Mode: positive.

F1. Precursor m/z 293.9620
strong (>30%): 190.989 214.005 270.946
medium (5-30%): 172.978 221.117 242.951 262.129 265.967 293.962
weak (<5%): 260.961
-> Likely inorganic or metal-containing ion. It comes off at 0.9 min.

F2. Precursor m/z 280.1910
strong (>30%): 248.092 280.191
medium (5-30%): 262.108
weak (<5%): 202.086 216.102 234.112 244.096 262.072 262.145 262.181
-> Ion formula probably C16H26NO3+. It comes off at 3.0 min.

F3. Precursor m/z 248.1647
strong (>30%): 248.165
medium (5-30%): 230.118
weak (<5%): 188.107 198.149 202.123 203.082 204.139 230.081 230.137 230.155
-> Ion formula probably C15H22NO2+. It comes off at 3.6 min.

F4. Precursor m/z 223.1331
strong (>30%): 109.065 [C7H9O+] 163.087 163.112 [C11H15O+ (C2H4O2 lost)] 165.091 [C10H13O2+ (C3H6O lost)] 205.098 205.123 [C13H17O2+ (H2O lost)]
medium (5-30%): 95.049 [C6H7O+] 123.081 [C8H11O+] 164.071 177.090
-> The ion is C13H19O3+. It comes off at 3.8 min.

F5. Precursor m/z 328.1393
strong (>30%): 117.055 [C5H9O3+]
medium (5-30%): 89.060 [C4H9O2+] 103.075 [C5H11O2+] 133.086 [C6H13O3+] 161.081 [C7H13O4+] 169.134 177.112 [C8H17O4+] 293.101 310.125 311.172
-> Likely formula C15H18O7 ([M+NH4]+, ion C15H22NO7+). It comes off at 3.8 min.

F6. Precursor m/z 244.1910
strong (>30%): 244.191 [C13H26NO3+ (precursor)]
medium (5-30%): 226.180 [C13H24NO2+ (H2O lost)]
weak (<5%): 81.070 [C6H9+] 95.086 [C7H11+] 107.086 [C8H11+] 166.086 167.070 181.086 208.170 [C13H22NO+ (2 H2O lost)] 227.092
-> Likely formula C13H25NO3 ([M+H]+, ion C13H26NO3+). It comes off at 4.1 min.

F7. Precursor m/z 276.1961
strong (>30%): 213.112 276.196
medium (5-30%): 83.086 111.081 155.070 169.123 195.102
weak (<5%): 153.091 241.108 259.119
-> Ion formula probably C17H26NO2+. It comes off at 4.2 min.

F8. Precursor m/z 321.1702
strong (>30%): 187.112 [C13H15O+] 215.106 [C14H15O2+] 257.119 257.154 [C17H21O2+ (CH2O2 + H2O lost)] 261.148 [C16H21O3+ (C2H4O2 lost)] 275.129 285.150 [C18H21O3+ (2 H2O lost)] 289.155 303.126 303.161
-> The ion is C18H25O5+. It comes off at 5.0 min.

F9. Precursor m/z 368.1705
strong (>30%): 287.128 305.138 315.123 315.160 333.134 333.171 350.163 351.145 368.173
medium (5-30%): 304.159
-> Losses from the precursor: NH3 to 351.145, H2O + NH3 to 333.134. Ranked ion formulas (unconfirmed): C18H26NO7+ (score 0.93, explains 58%). Under C18H26NO7+: assigned ions: 351.145 C18H23O7+, 333.134 C18H21O6+, 315.123 C18H19O5+, 305.138 C17H21O5+, 287.128 C17H19O4+. It comes off at 5.1 min.

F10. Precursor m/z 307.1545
strong (>30%): 187.112 [C13H15O+] 201.128 [C14H17O+] 243.137 [C16H19O2+ (CH2O2 + H2O lost)] 261.149 [C16H21O3+ (CH2O2 lost)] 271.134 [C17H19O3+ (2 H2O lost)] 289.145 [C17H21O4+ (H2O lost)] 307.155 [C17H23O5+ (precursor)]
medium (5-30%): 159.117 [C12H15+] 215.106 [C14H15O2+ (C3H8O3 lost)] 257.130
-> Likely formula C17H22O5 ([M+H]+, ion C17H23O5+). It comes off at 5.9 min.

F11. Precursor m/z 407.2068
strong (>30%): 109.065 [C7H9O+] 325.180 [C21H25O3+ (CH6O4 lost)] 343.191 [C21H27O4+ (CH2O2 + H2O lost)] 371.186 [C22H27O5+ (2 H2O lost)] 389.160 389.204 389.280 407.208 [C22H31O7+ (precursor)]
medium (5-30%): 107.086 [C8H11+] 343.154 [C20H23O5+ (C2H8O2 lost)]
-> Ion formula probably C22H31O7+. This scan alone may not settle the call. It comes off at 6.7 min.

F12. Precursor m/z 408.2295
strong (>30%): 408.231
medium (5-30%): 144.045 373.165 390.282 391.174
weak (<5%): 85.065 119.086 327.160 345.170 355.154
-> By mass alone: 119.086 C9H11+, 85.065 C5H9O+. It comes off at 6.8 min.

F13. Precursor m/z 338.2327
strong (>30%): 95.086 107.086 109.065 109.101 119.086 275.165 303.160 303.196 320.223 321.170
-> Losses from the precursor: H2O to 320.223, H2O + NH3 to 303.196. By mass alone: 119.086 C9H11+, 109.101 C8H13+, 109.065 C7H9O+, 107.086 C8H11+, 95.086 C7H11+. It comes off at 8.6 min.

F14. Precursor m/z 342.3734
strong (>30%): 342.374 [C22H48NO+ (precursor)]
medium (5-30%): 184.206 [C12H26N+] 186.222 [C12H28N+]
weak (<5%): 83.086 [C6H11+] 95.086 [C7H11+] 97.101 [C7H13+] 121.101 202.217 [C12H28NO+] 289.253 307.264
-> Ion formula probably C22H48NO+. The call may need more than this one scan. It comes off at 10.9 min.
Possible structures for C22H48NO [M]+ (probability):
- CCCCCCCCCC[N+](C)(C)CCCCCCCCCCO (in silico): 0.10
- decyl-(2-hydroxydecyl)-dimethylazanium, CCCCCCCCCC[N+](C)(C)CC(O)CCCCCCCC: 0.03
- something else: 0.87

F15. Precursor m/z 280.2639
strong (>30%): 81.070 [C6H9+] 83.086 [C6H11+] 95.086 [C7H11+] 97.101 [C7H13+] 109.101 [C8H13+] 121.101 [C9H13+] 133.101 [C10H13+] 245.227 [C18H29+ (H2O + NH3 lost)] 263.237 [C18H31O+ (NH3 lost)] 280.264 [C18H34NO+ (precursor)]
-> Likely the lipid FA 18:2 amide (C18H33NO, [M+H]+). It comes off at 11.3 min.

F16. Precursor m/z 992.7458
strong (>30%): 89.060 [C4H9O2+] 133.086 [C6H13O3+]
medium (5-30%): 83.086 [C6H11+] 85.101 [C6H13+] 87.044 [C4H7O2+] 111.117 [C8H15+] 117.091 [C6H13O2+] 177.113 [C8H17O4+]
weak (<5%): 161.118 [C8H17O3+] 410.379 [C29H48N+]
-> [M+NH4]+ of C50H102O17; a weak lead is CCCCCCCCCCCCCCCCCCOCCOCCOCCOCCOCCOCCOCCOCCOCCOCCOCCOCCOCCOCCOCCOCCO or something close to it. It comes off at 12.5 min.
Possible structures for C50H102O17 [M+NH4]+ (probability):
- CCCCCCCCCCCCCCCCCCOCCOCCOCCOCCOCCOCCOCCOCCOCCOCCOCCOCCOCCOCCOCCOCCO: 0.51
- CC(C)CCCCCCCCCCCCCCCOCCOCCOCCOCCOCCOCCOCCOCCOCCOCCOCCOCCOCCOCCOCCOCCO: 0.04
- something else: 0.45

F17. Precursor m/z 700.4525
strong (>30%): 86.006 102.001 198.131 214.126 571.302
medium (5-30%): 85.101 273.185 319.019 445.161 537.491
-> By mass alone: 85.101 C6H13+. It comes off at 13.0 min.

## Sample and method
Source given for the study: environmental samples
MS platform: Q Exactive
Preparation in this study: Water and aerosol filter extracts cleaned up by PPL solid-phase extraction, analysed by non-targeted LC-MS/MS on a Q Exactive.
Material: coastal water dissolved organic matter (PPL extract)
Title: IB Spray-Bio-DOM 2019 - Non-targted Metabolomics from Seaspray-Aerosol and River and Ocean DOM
